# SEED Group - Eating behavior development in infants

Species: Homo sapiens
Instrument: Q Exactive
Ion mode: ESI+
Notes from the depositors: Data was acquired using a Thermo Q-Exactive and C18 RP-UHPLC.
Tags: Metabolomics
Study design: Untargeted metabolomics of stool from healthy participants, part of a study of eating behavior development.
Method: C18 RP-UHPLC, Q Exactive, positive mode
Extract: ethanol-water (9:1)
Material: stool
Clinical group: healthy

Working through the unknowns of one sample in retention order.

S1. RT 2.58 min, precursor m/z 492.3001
87.0441 100 C4H7O2+
89.0597 46 C4H9O2+
227.1038 36
133.0859 28
131.0699 17 C6H11O3+
349.0566 15
103.0390 13 C4H7O3+
70.0655 12
175.0965 10 C8H15O4+
113.0596 10 C6H9O2+
239.1486 5 C10H23O6+
177.1120 5 C8H17O4+
85.0286 4 C4H5O2+
283.0957 4
134.0892 4
205.0908 4
219.1207 4
447.3488 3
73.0286 3
73.0651 3
175.1472 3
205.0472 3
121.0647 3
331.0454 3
59.0495 3
246.0775 2
84.0445 2
84.0811 2
88.0470 2
266.3128 2
202.0168 2
253.8366 2
Annotation: Tentative composition C20H46NO12+. Class: Organooxygen compounds. (p = 0.70).
Possible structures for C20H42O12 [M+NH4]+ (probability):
- OCCOCCOCCOCCOCCOOCCOCCOCCOCCOCCO (21%)
- OCCOCCOCCOCCOCCOC(O)COCCOCCOCCOCCO (in silico) (3%)
- not listed (76%)

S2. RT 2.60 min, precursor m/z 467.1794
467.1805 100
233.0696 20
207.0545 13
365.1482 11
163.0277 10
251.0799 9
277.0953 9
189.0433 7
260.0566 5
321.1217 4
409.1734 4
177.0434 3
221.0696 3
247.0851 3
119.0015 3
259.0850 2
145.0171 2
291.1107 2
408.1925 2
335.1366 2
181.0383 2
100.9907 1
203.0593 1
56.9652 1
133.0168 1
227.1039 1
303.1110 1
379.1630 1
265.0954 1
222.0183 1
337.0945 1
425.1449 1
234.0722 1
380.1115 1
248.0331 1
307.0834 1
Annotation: Precursor loses C6H10O4 to 321.1217. Formula candidates: C21H33NaO8P+ (97% of fragment height). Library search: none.

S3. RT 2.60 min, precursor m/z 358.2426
103.0753 100 C5H11O2+
59.0496 85 C3H7O+
89.0597 82 C4H9O2+
133.0858 49
147.1015 34 C7H15O3+
341.2169 20 C15H33O8+ (loss of NH3)
177.1121 10 C8H17O4+
86.0964 3
87.0440 3
70.0654 3
116.0706 3
227.1037 2
297.1901 2
Annotation: Likely COCCOCCOCCOCCOCCOCCOCCO (C15H32O8, [M+NH4]+). Class: Organooxygen compounds. (p = 0.79).
Possible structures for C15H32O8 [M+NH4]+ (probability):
- COCCOCCOCCOCCOCCOCCOCCO (79%)
- not listed (21%)
